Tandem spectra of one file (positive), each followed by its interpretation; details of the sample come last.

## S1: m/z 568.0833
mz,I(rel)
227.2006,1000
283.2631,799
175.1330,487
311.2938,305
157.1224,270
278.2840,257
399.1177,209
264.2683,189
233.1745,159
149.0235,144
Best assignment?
Formula: undetermined. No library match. Eluted at 3176 s.

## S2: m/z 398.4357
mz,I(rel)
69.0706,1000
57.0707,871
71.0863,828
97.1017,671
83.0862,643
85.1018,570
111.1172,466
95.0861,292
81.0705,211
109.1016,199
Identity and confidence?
Low-mass fragments fit 111.1172 C8H15+, 109.1016 C8H13+, 97.1017 C7H13+, 95.0861 C7H11+, 85.1018 C6H13+, 83.0862 C6H11+, 81.0705 C6H9+, 71.0863 C5H11+, 69.0706 C5H9+. Formula: undetermined. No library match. Eluted at 3177 s.

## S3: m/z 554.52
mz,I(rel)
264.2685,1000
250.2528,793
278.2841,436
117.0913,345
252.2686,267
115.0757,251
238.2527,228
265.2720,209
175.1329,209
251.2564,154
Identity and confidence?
Low-mass fragments fit 117.0913 C6H13O2+, 115.0757 C6H11O2+. Formula: undetermined. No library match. Eluted at 3178 s.

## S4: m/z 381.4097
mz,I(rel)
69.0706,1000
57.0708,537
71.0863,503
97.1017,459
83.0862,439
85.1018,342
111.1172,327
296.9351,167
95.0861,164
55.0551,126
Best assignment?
Low-mass fragments fit 111.1172 C8H15+, 97.1017 C7H13+, 95.0861 C7H11+, 85.1018 C6H13+, 83.0862 C6H11+, 71.0863 C5H11+, 69.0706 C5H9+. Formula: undetermined. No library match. Eluted at 3178 s.

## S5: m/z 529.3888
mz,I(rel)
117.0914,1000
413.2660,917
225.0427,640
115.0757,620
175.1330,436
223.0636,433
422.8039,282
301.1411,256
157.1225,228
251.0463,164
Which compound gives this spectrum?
Low-mass fragments fit 117.0914 C6H13O2+, 115.0757 C6H11O2+. Formula: undetermined. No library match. Eluted at 3179 s.

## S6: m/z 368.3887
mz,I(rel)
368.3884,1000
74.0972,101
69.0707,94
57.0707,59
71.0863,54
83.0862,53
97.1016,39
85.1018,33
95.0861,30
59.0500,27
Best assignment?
Low-mass fragments fit 97.1016 C7H13+, 95.0861 C7H11+, 85.1018 C6H13+, 83.0862 C6H11+, 74.0972 C4H12N+, 71.0863 C5H11+, 69.0707 C5H9+, 59.0500 C3H7O+. Formula: undetermined. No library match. Eluted at 3182 s.

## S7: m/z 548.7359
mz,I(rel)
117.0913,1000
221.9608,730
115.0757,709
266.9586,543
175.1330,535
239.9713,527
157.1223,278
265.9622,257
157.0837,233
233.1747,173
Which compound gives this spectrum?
Low-mass fragments fit 117.0913 C6H13O2+, 115.0757 C6H11O2+. Formula: undetermined. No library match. Eluted at 3182 s.

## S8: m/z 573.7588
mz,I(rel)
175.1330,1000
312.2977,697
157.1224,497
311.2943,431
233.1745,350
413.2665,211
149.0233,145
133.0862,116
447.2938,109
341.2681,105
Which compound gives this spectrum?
Formula: undetermined. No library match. Eluted at 3186 s.

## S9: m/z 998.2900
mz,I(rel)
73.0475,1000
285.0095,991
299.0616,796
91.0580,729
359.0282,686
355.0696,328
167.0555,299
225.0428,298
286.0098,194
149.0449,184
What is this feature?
Likely siloxane background ion. Eluted at 3187 s.

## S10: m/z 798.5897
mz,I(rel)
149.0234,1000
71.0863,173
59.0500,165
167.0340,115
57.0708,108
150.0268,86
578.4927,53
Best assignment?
Low-mass fragments fit 71.0863 C5H11+, 59.0500 C3H7O+. Formula: undetermined. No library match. Eluted at 3187 s.

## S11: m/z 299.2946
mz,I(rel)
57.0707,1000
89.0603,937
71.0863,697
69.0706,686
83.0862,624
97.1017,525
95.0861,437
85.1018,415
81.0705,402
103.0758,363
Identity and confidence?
Low-mass fragments fit 103.0758 C5H11O2+, 97.1017 C7H13+, 95.0861 C7H11+, 89.0603 C4H9O2+, 85.1018 C6H13+, 83.0862 C6H11+, 81.0705 C6H9+, 71.0863 C5H11+, 69.0706 C5H9+. Possible markers: 89.0603 (polyethylene glycol unit). Formula: undetermined. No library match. Eluted at 3187 s.

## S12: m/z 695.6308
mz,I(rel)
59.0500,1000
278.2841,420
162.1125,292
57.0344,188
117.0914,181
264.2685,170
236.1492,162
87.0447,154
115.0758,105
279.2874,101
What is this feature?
Low-mass fragments fit 117.0914 C6H13O2+, 115.0758 C6H11O2+, 87.0447 C4H7O2+, 59.0500 C3H7O+. Formula: undetermined. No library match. Eluted at 3188 s.

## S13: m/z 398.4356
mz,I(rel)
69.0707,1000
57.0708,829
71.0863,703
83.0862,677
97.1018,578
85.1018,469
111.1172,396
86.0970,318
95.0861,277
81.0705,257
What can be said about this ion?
Low-mass fragments fit 111.1172 C8H15+, 97.1018 C7H13+, 95.0861 C7H11+, 86.0970 C5H12N+, 85.1018 C6H13+, 83.0862 C6H11+, 81.0705 C6H9+, 71.0863 C5H11+, 69.0707 C5H9+. Formula: undetermined. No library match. Eluted at 3188 s.

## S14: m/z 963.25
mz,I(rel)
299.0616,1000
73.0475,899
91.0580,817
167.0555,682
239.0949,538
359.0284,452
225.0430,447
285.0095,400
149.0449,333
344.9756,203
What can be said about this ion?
Likely siloxane background ion. Eluted at 3189 s.

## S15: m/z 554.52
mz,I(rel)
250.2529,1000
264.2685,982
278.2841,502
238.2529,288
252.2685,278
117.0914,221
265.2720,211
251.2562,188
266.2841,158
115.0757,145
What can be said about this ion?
Low-mass fragments fit 117.0914 C6H13O2+, 115.0757 C6H11O2+. Formula: undetermined. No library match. Eluted at 3189 s.

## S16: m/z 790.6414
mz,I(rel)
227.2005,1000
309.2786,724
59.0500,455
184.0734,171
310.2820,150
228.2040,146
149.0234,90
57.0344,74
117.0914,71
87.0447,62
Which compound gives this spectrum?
Low-mass fragments fit 117.0914 C6H13O2+, 87.0447 C4H7O2+, 59.0500 C3H7O+. Formula: undetermined. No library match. Eluted at 3190 s.

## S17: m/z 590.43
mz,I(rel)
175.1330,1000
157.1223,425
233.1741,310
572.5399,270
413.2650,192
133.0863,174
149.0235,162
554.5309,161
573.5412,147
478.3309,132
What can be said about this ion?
Formula: undetermined. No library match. Eluted at 3190 s.

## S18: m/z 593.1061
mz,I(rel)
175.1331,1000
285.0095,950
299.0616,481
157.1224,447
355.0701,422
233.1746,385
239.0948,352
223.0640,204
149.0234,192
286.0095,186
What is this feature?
Likely siloxane background ion. Eluted at 3192 s.

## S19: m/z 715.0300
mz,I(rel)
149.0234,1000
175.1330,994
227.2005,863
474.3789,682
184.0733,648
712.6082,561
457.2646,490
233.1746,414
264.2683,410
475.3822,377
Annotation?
Formula: undetermined. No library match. Eluted at 3193 s.

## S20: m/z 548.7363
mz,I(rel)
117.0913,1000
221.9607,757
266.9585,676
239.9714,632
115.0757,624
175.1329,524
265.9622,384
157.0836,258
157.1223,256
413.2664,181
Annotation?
Low-mass fragments fit 117.0913 C6H13O2+, 115.0757 C6H11O2+. Formula: undetermined. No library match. Eluted at 3193 s.

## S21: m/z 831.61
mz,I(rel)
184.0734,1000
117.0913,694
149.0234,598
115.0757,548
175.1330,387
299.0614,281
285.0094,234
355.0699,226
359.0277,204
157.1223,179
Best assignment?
Low-mass fragments fit 117.0913 C6H13O2+, 115.0757 C6H11O2+. Formula: undetermined. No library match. Eluted at 3195 s.

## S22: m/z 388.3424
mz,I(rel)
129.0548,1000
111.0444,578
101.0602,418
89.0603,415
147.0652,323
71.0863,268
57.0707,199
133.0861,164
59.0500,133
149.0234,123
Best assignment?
Low-mass fragments fit 129.0548 C6H9O3+, 111.0444 C6H7O2+, 101.0602 C5H9O2+, 89.0603 C4H9O2+, 71.0863 C5H11+, 59.0500 C3H7O+. Possible markers: 89.0603 (polyethylene glycol unit). Formula: undetermined. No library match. Eluted at 3196 s.

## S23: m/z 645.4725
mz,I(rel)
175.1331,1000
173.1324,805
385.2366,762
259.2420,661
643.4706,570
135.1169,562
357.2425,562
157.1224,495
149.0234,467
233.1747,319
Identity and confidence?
Low-mass fragments fit 135.1169 C10H15+. Formula: undetermined. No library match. Eluted at 3198 s.

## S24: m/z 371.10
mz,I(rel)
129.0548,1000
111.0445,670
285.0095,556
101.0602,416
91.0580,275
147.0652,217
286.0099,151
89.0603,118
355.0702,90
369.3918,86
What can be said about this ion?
Low-mass fragments fit 129.0548 C6H9O3+, 111.0445 C6H7O2+, 101.0602 C5H9O2+, 89.0603 C4H9O2+. Formula: undetermined. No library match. Eluted at 3198 s.

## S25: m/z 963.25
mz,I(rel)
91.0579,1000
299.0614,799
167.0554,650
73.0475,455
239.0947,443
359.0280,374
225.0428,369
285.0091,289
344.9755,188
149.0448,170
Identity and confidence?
Likely siloxane background ion. Eluted at 3200 s.

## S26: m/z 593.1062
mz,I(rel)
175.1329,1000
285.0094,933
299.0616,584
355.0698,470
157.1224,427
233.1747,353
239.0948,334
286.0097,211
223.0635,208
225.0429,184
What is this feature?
Likely siloxane background ion. Eluted at 3203 s.

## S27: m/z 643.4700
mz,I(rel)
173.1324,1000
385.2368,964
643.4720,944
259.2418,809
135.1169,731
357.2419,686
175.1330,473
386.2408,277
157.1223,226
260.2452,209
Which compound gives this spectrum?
Low-mass fragments fit 135.1169 C10H15+. Formula: undetermined. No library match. Eluted at 3204 s.

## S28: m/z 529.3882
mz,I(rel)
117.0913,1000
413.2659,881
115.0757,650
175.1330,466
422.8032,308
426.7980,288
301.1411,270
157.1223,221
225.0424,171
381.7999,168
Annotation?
Low-mass fragments fit 117.0913 C6H13O2+, 115.0757 C6H11O2+. Formula: undetermined. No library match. Eluted at 3207 s.

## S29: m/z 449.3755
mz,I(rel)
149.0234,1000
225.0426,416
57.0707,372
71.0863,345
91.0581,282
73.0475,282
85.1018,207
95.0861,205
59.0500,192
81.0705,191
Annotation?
Low-mass fragments fit 95.0861 C7H11+, 85.1018 C6H13+, 81.0705 C6H9+, 71.0863 C5H11+, 59.0500 C3H7O+, 57.0707 C4H9+. Formula: undetermined. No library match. Eluted at 3208 s.

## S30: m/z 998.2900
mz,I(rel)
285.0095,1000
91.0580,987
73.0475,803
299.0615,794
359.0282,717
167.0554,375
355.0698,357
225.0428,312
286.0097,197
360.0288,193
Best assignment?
Likely siloxane background ion. Eluted at 3209 s.

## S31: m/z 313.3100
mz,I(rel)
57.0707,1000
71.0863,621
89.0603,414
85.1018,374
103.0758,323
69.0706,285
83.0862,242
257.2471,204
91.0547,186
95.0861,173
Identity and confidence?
Low-mass fragments fit 103.0758 C5H11O2+, 95.0861 C7H11+, 91.0547 C7H7+, 89.0603 C4H9O2+, 85.1018 C6H13+, 83.0862 C6H11+, 71.0863 C5H11+, 69.0706 C5H9+. Possible markers: 91.0547 (benzyl or tropylium), 89.0603 (polyethylene glycol unit). Formula: undetermined. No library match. Eluted at 3209 s.

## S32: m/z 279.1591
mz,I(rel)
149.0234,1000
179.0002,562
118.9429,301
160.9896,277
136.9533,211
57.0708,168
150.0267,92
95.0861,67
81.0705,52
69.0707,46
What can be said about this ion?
Low-mass fragments fit 95.0861 C7H11+, 81.0705 C6H9+. Formula: undetermined. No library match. Eluted at 3209 s.

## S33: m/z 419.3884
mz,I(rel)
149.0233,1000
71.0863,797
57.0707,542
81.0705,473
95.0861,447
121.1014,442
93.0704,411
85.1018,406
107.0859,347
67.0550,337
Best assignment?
Low-mass fragments fit 121.1014 C9H13+, 107.0859 C8H11+, 95.0861 C7H11+, 93.0704 C7H9+, 85.1018 C6H13+, 81.0705 C6H9+, 71.0863 C5H11+, 67.0550 C5H7+, 57.0707 C4H9+. Formula: undetermined. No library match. Eluted at 3209 s.

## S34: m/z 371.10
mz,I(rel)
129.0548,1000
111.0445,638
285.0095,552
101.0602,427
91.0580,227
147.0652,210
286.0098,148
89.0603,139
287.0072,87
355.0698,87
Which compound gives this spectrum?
Low-mass fragments fit 129.0548 C6H9O3+, 111.0445 C6H7O2+, 101.0602 C5H9O2+, 89.0603 C4H9O2+. Formula: undetermined. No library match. Eluted at 3210 s.

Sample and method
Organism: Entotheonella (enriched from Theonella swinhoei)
Mass spectrometer: Q Exactive
Study: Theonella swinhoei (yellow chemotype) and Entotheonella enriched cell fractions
